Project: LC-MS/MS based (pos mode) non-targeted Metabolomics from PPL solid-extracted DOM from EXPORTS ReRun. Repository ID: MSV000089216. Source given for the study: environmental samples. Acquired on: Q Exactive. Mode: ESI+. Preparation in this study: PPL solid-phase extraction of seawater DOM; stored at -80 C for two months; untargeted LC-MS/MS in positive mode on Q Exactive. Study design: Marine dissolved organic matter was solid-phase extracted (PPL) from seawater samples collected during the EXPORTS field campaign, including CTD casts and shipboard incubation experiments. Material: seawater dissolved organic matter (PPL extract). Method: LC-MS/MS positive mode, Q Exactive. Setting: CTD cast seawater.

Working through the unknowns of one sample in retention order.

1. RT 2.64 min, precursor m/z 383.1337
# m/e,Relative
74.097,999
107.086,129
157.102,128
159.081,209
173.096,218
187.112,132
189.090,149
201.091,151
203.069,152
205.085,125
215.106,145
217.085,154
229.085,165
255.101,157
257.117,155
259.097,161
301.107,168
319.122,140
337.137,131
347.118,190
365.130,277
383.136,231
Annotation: Likely formula C18H22O9 ([M+H]+, ion C18H23O9+).

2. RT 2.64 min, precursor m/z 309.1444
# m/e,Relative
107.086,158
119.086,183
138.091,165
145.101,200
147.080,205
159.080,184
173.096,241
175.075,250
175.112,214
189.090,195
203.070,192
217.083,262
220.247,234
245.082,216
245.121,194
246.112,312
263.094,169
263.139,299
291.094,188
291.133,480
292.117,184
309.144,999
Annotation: The ion is C15H21N2O5+. This scan alone may not settle the call.
Annotated peaks: 107.086 = C8H11+; 119.086 = C9H11+; 138.091 = C8H12NO+; 145.101 = C11H13+; 147.080 = C10H11O+; 159.080 = C11H11O+; 173.096 = C12H13O+; 175.075 = C11H11O2+; 175.112 = C12H15O+; 189.090 = C12H13O2+; 203.070 = C12H11O3+; 217.083 = C8H13N2O5+ (loss of C7H8); 245.082 = C14H13O4+ (loss of CH8N2O); 246.112 = C14H16NO3+ (loss of CH5NO2); 263.139 = C14H19N2O3+ (loss of CH2O2); 309.144 = precursor

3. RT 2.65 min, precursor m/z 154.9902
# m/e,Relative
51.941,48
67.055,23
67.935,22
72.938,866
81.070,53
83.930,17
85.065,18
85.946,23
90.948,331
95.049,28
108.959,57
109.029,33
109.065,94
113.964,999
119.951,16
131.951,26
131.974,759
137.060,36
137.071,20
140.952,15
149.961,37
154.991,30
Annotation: Likely inorganic or metal-containing ion.

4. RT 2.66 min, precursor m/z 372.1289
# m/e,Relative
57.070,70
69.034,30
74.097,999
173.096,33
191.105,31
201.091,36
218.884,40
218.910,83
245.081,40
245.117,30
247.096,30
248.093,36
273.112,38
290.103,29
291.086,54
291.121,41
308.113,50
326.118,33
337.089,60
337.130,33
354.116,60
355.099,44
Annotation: The ion is C16H22NO9+. This scan alone may not settle the call.
Annotated peaks: 57.070 = C4H9+; 245.081 = C14H13O4+; 308.113 = C15H18NO6+ (loss of CH2O2 + H2O)

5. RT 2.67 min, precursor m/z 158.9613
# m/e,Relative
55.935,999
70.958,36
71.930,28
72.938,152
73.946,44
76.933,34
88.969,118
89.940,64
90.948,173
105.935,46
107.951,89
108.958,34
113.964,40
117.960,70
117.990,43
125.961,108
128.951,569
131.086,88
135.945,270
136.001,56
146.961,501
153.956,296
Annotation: Likely inorganic or metal-containing ion.

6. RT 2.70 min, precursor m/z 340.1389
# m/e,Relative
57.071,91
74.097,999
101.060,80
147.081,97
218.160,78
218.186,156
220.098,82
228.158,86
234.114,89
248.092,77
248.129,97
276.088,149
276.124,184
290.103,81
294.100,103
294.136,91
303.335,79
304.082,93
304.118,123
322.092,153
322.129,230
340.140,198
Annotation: Likely formula C16H21NO7 ([M+H]+, ion C16H22NO7+).
Annotated peaks: 57.071 = C4H9+; 74.097 = C4H12N+; 101.060 = C5H9O2+; 147.081 = C10H11O+; 220.098 = C12H14NO3+; 234.114 = C13H16NO3+; 248.092 = C13H14NO4+ (loss of C3H8O3); 248.129 = C14H18NO3+ (loss of C2H4O4); 276.088 = C14H14NO5+ (loss of C2H8O2); 276.124 = C15H18NO4+ (loss of CH2O2 + H2O); 290.103 = C15H16NO5+ (loss of CH6O2); 304.118 = C16H18NO5+ (loss of 2 H2O); 322.129 = C16H20NO6+ (loss of H2O); 340.140 = precursor

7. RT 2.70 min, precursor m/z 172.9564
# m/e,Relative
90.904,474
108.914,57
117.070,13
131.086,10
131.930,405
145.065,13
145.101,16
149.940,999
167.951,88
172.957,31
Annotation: Likely inorganic or metal-containing ion.

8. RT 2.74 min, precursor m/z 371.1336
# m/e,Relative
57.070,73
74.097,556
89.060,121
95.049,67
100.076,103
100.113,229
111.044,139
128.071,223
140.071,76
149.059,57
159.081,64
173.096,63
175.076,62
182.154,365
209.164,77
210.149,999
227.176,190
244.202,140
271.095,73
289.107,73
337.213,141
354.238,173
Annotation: The ion is C17H23O9+. This scan alone may not settle the call. Much of the strong signal is not assigned to this ion.
